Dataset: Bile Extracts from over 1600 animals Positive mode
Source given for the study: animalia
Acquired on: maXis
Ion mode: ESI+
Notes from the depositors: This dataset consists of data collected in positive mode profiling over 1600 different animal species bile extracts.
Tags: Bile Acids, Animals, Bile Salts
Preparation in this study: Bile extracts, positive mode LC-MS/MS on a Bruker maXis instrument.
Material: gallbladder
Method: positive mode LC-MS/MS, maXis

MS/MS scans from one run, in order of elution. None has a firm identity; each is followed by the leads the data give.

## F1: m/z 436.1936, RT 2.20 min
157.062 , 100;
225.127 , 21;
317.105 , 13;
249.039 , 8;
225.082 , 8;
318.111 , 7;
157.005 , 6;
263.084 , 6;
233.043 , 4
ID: Formula candidates: C20H31NNaO8+ (score 0.22, explains 90%).

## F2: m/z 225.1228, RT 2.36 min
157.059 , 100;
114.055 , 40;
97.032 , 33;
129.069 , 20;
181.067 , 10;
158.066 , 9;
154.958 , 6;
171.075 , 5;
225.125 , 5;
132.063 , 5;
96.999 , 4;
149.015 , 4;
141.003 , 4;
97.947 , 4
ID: Tentative composition C11H17N2O3+. Possibly formed in the source. Estimated probability 0.58.
Peaks: 114.055 = C5H8NO2+ (C6H9NO lost); 129.069 = C10H9+ (CH8N2O3 lost); 157.059 = C6H9N2O3+ (C5H8 lost); 171.075 = C7H11N2O3+ (C4H6 lost); 225.125 = C11H17N2O3+ precursor

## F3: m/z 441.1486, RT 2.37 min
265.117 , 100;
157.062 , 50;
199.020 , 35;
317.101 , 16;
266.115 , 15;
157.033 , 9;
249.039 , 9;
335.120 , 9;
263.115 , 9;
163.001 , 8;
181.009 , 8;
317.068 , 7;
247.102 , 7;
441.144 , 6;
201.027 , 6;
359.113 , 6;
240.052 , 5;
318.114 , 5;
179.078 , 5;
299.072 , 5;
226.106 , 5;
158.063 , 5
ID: Precursor loses C6H8O6 to 265.117. Formula candidates: C19H25N2O10+ (score 0.09, explains 97%).

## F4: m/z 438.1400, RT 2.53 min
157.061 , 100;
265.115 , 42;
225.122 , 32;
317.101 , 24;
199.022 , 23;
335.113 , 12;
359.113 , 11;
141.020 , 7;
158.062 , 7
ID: Unknown.

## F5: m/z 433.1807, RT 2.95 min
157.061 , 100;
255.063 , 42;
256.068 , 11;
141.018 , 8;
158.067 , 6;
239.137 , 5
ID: Formula candidates: C18H29N2O10+ (score 0.13, explains 96%).

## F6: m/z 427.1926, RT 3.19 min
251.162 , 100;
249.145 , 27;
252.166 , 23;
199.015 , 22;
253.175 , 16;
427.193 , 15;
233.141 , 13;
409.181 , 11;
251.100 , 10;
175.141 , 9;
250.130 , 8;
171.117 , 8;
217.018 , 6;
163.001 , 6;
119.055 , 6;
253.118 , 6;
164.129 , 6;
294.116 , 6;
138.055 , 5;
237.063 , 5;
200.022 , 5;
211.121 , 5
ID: Precursor loses H2O to 409.181, C6H8O6 to 251.162.

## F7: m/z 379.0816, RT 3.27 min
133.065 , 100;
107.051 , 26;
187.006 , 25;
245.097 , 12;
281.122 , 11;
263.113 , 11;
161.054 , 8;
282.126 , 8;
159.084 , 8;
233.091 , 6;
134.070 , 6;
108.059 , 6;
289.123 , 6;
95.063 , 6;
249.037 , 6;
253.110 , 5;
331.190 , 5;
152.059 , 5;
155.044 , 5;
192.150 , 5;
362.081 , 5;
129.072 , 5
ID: Tentative composition C18H19O7S+. Estimated probability 0.59.
Peaks: 129.072 = C7H13S+; 133.065 = C9H9O+; 187.006 = C7H7O4S+ (C11H12O3 lost); 245.097 = C15H17OS+ (C3H2O6 lost)
Candidates for C18H18O7S [M+H]+, with the chance of each: Enterolactone 3'-sulfate, O=C1OCC(Cc2cccc(O)c2)C1Cc1cccc(OS(=O)(=O)O)c1 (40%); not listed (60%)

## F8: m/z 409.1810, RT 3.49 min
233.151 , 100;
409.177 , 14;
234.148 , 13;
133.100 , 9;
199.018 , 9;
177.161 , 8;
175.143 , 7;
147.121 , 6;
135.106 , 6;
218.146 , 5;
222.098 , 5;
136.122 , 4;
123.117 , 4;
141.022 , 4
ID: Ion C19H30NaO8+, likely [M+Na]+ of C19H30O8; structure open. A better scan would help confirm this. Estimated probability 0.88.
Peaks: 123.117 = C9H15+; 233.151 = C13H22NaO2+ (C6H8O6 lost)

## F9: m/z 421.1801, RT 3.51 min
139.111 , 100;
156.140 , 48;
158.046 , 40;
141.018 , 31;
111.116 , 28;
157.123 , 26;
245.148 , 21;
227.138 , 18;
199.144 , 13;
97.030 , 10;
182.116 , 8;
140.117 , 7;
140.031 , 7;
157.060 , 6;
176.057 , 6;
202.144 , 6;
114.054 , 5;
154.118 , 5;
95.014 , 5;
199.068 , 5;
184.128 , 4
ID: Precursor loses C6H8O6 to 245.148. Fragments with one fitting formula: 111.116 C8H15+.

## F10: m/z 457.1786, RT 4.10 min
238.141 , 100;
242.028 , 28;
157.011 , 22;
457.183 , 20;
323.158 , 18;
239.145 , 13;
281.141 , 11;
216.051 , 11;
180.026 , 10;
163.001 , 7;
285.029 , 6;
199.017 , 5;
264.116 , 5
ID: Unassigned.

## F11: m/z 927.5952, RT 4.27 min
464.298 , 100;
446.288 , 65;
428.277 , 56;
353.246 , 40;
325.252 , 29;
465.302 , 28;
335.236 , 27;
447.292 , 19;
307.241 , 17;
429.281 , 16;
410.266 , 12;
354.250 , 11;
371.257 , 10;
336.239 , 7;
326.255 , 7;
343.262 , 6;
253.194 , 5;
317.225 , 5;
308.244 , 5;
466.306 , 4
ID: Tentative composition C52H83N2O12+. Estimated probability 0.86.
Peaks: 253.194 = C19H25+; 428.277 = C26H38NO4+

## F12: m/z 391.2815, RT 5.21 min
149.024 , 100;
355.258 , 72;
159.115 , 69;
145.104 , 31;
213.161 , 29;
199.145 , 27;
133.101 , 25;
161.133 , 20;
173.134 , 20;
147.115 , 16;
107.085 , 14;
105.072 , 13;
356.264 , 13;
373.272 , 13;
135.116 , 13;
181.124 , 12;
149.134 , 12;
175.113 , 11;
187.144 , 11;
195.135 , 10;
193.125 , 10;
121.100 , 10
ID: [M+H]+ of C24H38O4; probably CC(CCC(=O)O)C1CCC2C3CC(=O)C4CC(O)CCC4(C)C3CCC12C or a near isomer. Estimated probability 0.72.
Peaks: 105.072 = C8H9+; 107.085 = C8H11+; 121.100 = C9H13+; 133.101 = C10H13+; 135.116 = C10H15+; 147.115 = C11H15+; 149.024 = C8H5O3+; 149.134 = C11H17+; 161.133 = C12H17+; 175.113 = C12H15O+; 181.124 = C11H17O2+; 195.135 = C12H19O2+ (C12H20O2 lost); 213.161 = C16H21+ (C8H18O4 lost); 373.272 = C24H37O3+ (H2O lost)
Candidates for C24H38O4 [M+H]+, with the chance of each: CC(CCC(=O)O)C1CCC2C3CC(=O)C4CC(O)CCC4(C)C3CCC12C (9%); 7alpha-hydroxy-3-oxo-5beta-cholan-24-oate, CC(CCC(=O)O)C1CCC2C3C(O)CC4CC(=O)CCC4(C)C3CCC12C (5%); not listed (86%)

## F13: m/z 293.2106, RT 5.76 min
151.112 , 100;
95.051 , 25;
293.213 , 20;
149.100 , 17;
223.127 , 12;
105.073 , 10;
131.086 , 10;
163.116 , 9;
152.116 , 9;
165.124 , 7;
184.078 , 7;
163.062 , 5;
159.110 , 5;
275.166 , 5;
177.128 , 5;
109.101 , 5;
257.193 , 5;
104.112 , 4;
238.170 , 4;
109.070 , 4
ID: Ion C18H29O3+, likely [M+H]+ of C18H28O3; structure open. Estimated probability 0.79.
Peaks: 95.051 = C6H7O+ (C12H22O2 lost); 109.101 = C8H13+ (C10H16O3 lost); 131.086 = C10H11+ (C8H18O3 lost); 151.112 = C10H15O+ (C8H14O2 lost); 177.128 = C12H17O+ (C6H12O2 lost); 293.213 = C18H29O3+ precursor

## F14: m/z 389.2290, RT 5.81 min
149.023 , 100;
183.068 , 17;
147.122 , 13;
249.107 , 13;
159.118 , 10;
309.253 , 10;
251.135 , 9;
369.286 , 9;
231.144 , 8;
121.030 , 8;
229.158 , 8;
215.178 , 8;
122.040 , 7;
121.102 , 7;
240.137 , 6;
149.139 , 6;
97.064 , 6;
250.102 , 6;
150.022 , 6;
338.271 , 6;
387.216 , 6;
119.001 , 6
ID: Fragments with one fitting formula: 149.139 C5H17N4O+, 121.102 C9H13+.

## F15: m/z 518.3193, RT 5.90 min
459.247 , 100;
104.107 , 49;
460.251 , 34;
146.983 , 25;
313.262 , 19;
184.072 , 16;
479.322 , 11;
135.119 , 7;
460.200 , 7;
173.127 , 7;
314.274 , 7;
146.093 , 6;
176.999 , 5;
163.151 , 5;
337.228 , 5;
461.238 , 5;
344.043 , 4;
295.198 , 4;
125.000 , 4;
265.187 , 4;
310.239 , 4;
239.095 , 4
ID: Probably LPC 16:0, C24H50NO7P, as [M+Na]+. Estimated probability 0.78.
Peaks: 104.107 = C5H14NO+; 310.239 = C18H32NO3+; 459.247 = C21H41NaO7P+ (C3H9N lost)

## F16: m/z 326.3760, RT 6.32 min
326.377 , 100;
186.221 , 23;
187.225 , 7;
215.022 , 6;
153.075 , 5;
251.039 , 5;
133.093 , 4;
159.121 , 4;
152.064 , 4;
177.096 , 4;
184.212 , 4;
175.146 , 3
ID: Tentatively Didecyl-dimethylammonium, CCCCCCCCCC[N+](C)(C)CCCCCCCCCC or a related isomer (C22H48N, [M]+).

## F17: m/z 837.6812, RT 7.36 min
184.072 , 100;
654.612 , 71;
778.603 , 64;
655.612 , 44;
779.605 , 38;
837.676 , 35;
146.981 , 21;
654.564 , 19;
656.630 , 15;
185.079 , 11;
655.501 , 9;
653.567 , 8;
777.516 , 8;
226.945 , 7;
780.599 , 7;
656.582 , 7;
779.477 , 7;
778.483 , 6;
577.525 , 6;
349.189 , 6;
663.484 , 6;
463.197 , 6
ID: Tentative composition C47H95N2NaO6P+. Estimated probability 0.74.
Peaks: 778.603 = C44H86NNaO6P+ (C3H9N lost); 779.605 = C43H85N2NaO6P+ (C4H10 lost); 837.676 = C47H95N2NaO6P+ precursor

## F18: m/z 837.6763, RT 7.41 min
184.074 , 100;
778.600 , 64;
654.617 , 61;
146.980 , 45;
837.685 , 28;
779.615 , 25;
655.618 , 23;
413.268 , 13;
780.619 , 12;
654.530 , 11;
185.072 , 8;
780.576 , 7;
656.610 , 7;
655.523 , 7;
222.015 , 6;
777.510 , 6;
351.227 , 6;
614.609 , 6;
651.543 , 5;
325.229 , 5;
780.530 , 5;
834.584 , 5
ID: Tentative composition C47H95N2NaO6P+. Estimated probability 0.74.
Peaks: 655.523 = C37H72N2O5P+ (C10H23NaO lost); 778.600 = C44H86NNaO6P+ (C3H9N lost); 837.685 = C47H95N2NaO6P+ precursor

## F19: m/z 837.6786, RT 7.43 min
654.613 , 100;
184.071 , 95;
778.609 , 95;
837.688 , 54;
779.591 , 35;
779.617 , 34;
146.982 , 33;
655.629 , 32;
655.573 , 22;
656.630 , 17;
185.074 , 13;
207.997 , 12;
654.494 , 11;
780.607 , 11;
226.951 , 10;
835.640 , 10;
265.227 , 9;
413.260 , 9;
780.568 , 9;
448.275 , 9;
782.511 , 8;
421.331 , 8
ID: Tentative composition C47H95N2NaO6P+. Estimated probability 0.88.
Peaks: 207.997 = C3H8NNaO6P+; 778.609 = C44H86NNaO6P+ (C3H9N lost); 837.688 = C47H95N2NaO6P+ precursor

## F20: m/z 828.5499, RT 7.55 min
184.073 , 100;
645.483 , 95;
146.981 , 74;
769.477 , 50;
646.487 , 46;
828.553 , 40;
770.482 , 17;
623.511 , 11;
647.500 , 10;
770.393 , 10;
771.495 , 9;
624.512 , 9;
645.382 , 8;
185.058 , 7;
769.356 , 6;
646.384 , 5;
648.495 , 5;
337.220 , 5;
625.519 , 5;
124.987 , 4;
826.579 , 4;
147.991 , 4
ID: Tentative composition C46H80NNaO8P+. Estimated probability 0.76.
Peaks: 146.981 = C2H5NaO4P+; 645.382 = C35H59NaO7P+ (C11H21NO lost); 769.477 = C43H71NaO8P+ (C3H9N lost); 771.495 = C43H73NaO8P+ (C3H7N lost); 828.553 = C46H80NNaO8P+ precursor

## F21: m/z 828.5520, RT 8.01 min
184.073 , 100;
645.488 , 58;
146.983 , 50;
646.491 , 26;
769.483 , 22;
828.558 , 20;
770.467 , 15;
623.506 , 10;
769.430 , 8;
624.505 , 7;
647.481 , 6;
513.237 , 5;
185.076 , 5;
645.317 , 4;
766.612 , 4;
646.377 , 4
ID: Tentative composition C46H80NNaO8P+. Estimated probability 0.89.
Peaks: 513.237 = C27H39NaO6P+; 646.377 = C34H58NNaO7P+ (C12H22O lost); 769.483 = C43H71NaO8P+ (C3H9N lost); 770.467 = C42H70NNaO8P+ (C4H10 lost); 828.558 = C46H80NNaO8P+ precursor

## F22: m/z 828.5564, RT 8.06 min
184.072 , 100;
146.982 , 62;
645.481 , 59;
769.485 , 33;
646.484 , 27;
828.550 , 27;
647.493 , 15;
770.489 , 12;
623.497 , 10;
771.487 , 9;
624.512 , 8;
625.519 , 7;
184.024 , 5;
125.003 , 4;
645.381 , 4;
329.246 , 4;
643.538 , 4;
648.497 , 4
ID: Tentative composition C46H80NNaO8P+. Estimated probability 0.89.
Peaks: 645.381 = C35H59NaO7P+ (C11H21NO lost); 769.485 = C43H71NaO8P+ (C3H9N lost); 828.550 = C46H80NNaO8P+ precursor
